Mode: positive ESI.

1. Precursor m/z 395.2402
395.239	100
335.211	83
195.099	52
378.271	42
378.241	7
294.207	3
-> Best ion formula, uncertain: C20H36NaO6+. This ion alone may not settle the call. Observed at 25.2 min.

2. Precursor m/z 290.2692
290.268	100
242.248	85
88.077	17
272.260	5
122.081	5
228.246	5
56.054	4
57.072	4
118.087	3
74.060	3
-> C16H36NO3+; most likely C16H35NO3 as [M+H]+. No structure assigned. Likely class: Organonitrogen compounds. Observed at 25.2 min.
Assigned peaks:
  m/z 122.081 C4H12NO3+
  m/z 242.248 C15H32NO+ (loss of CH4O2)
  m/z 272.260 C16H34NO2+ (loss of H2O)
  m/z 290.268 C16H36NO3+ (precursor)
Structure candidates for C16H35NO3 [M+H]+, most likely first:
  N,N-bis(2-hydroxyethyl)dodecan-1-amine oxide, CCCCCCCCCCCC[N+]([O-])(CCO)CCO: 49%
  none of these: 51%

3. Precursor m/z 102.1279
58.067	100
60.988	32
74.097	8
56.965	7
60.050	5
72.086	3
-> Composition C6H16N+; not identified further. Much of the strong signal is not assigned to this ion. Observed at 25.3 min.

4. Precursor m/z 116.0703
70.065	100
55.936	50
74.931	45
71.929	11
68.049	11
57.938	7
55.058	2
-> [M+H]+ of C5H9NO2; a weak lead is Proline, O=C(O)C1CCCN1 or something close to it. Likely class: Carboxylic acids and derivatives. Observed at 25.3 min.
Assigned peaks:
  m/z 68.049 C4H6N+ (loss of CH4O2)
  m/z 70.065 C4H8N+ (loss of CH2O2)
Structure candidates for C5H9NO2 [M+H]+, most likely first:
  Proline, O=C(O)C1CCCN1: 45%
  none of these: 55%

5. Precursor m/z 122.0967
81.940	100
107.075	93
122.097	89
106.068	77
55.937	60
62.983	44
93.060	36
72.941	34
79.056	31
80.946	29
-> Composition C8H12N+; not identified further. This scan alone may not settle the call. Much of the strong signal is not assigned to this ion. Observed at 25.3 min.

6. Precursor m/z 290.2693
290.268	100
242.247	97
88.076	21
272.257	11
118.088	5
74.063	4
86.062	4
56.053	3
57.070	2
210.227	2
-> Composition C16H36NO3+; not identified further. This scan alone may not settle the call. Observed at 25.3 min.

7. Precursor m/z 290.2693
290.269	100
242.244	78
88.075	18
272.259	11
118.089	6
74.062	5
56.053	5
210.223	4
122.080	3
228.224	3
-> Composition C16H36NO3+; not identified further. This scan alone may not settle the call. Observed at 25.3 min.

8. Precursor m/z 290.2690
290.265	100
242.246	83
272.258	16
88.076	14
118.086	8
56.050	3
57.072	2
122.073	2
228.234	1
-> Neutral losses: H2O to 272.258. Small ions: 118.086 C5H12NO2+, 88.076 C4H10NO+. Observed at 25.3 min.

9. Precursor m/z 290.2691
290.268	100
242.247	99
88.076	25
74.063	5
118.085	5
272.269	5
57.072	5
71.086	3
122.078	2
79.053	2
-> Best ion formula, uncertain: C16H36NO3+. Observed at 25.3 min.
Assigned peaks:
  m/z 88.076 C4H10NO+
  m/z 242.247 C15H32NO+ (loss of CH4O2)
  m/z 290.268 C16H36NO3+ (precursor)
Structure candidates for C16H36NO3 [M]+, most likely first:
  dodecyl-hydroxy-bis(2-hydroxyethyl)azanium, CCCCCCCCCCCC[N+](O)(CCO)CCO: 43%
  none of these: 57%

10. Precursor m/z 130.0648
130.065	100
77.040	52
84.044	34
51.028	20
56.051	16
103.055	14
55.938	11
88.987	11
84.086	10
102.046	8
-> Composition C9H8N+; not identified further. Observed at 25.4 min.

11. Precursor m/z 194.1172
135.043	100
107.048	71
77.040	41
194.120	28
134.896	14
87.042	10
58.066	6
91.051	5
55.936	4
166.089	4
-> Composition C11H16NO2+; not identified further. This scan alone may not settle the call. Observed at 25.4 min.

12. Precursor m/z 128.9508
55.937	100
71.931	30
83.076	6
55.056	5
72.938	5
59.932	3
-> Reads as inorganic or metal-containing ion. Observed at 25.4 min.

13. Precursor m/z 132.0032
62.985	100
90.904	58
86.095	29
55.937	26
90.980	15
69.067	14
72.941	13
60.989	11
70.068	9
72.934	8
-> Reads as inorganic or metal-containing ion. Observed at 25.4 min.

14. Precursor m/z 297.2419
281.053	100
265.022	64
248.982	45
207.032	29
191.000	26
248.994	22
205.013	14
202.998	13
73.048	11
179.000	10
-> Reads as siloxane background ion. Observed at 25.6 min.

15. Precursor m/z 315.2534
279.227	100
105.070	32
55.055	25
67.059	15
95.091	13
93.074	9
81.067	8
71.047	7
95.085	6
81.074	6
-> C18H35O4+; most likely C18H34O4 as [M+H]+. No structure assigned. Observed at 25.6 min.

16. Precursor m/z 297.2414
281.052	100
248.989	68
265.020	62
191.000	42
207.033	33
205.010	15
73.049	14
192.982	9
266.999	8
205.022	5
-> Reads as siloxane background ion. Observed at 25.6 min.

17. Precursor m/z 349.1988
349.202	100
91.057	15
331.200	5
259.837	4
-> Best ion formula, uncertain: C20H29O5+. This scan alone may not settle the call. Observed at 25.6 min.

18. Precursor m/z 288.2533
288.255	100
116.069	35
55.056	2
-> Composition C16H34NO3+; not identified further. This scan alone may not settle the call. Observed at 25.6 min.

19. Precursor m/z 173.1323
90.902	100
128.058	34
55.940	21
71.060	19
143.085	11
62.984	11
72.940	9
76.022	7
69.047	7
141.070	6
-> Best ion formula, uncertain: C13H17+. May be an in-source fragment. Much of the strong signal is not assigned to this ion. Observed at 25.6 min.

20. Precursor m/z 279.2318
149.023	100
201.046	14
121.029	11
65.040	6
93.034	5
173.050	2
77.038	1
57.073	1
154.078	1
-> Best ion formula, uncertain: C18H31O2+. May be an in-source fragment. Much of the strong signal is not assigned to this ion. Observed at 25.7 min.

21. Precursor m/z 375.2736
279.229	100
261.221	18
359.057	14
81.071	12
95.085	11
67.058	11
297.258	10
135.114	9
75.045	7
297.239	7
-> Small ions: 95.085 C7H11+, 81.071 C6H9+. Observed at 25.7 min.

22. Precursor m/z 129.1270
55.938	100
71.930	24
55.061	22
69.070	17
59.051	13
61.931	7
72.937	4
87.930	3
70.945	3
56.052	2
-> C8H17O+; most likely C8H16O as [M+H]+. No structure assigned. Much of the strong signal is not assigned to this ion. Observed at 25.8 min.

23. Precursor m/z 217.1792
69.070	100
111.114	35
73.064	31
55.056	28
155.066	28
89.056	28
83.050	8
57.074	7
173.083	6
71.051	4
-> Composition C12H25O3+; not identified further. This scan alone may not settle the call. Observed at 25.8 min.

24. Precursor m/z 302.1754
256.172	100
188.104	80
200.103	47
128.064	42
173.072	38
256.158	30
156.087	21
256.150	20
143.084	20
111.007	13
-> Composition C18H24NO3+; not identified further. This scan alone may not settle the call. Much of the strong signal is not assigned to this ion. Observed at 25.8 min.

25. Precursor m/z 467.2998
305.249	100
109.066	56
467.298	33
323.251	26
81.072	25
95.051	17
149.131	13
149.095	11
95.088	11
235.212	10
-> Neutral losses: C6H10O5 to 305.249. Small ions: 109.066 C7H9O+. Observed at 26.0 min.

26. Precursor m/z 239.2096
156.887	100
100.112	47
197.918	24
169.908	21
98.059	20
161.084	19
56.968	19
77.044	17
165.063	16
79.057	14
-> Small ions: 100.112 C6H14N+. Observed at 26.1 min.

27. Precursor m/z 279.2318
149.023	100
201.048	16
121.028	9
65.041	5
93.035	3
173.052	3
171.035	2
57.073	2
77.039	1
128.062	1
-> Best ion formula, uncertain: C18H31O2+. The call may need more than this one scan. Much of the strong signal is not assigned to this ion. Observed at 26.2 min.

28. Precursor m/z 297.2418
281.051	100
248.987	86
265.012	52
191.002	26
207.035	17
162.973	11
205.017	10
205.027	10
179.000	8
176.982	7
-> Reads as siloxane background ion. Observed at 26.2 min.

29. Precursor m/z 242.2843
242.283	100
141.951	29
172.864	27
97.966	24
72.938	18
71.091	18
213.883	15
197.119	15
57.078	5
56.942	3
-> Best ion formula, uncertain: C16H36N+. Much of the strong signal is not assigned to this ion. Observed at 26.2 min.

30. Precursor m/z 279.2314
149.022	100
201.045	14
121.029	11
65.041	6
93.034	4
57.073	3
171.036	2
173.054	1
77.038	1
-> Best ion formula, uncertain: C18H31O2+. The call may need more than this one scan. Much of the strong signal is not assigned to this ion. Observed at 26.3 min.

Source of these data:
Source given for the study: vinegar
Instrument: Agilent 5977B,  TripleTOF5600
Sample metadata: material: commercial vinegar
Title: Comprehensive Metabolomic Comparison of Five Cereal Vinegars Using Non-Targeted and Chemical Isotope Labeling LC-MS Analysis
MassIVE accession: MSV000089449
